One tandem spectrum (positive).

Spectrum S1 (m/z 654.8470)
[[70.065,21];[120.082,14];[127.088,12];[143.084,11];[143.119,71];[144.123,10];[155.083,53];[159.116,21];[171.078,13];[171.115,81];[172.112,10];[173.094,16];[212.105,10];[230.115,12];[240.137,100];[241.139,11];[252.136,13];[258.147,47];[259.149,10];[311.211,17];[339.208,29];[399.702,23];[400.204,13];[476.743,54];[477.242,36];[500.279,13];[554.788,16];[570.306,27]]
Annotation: Small ions: 70.065 C4H8N+. Often a marker: 70.065 (proline immonium); isomers are possible. RT 200 s.

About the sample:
Source: Acinonyx jubatus
MS platform: maXis
Time: Day 4
Health: unhealthy
Material: feces
Method: C18 positive ESI maXis
Dataset: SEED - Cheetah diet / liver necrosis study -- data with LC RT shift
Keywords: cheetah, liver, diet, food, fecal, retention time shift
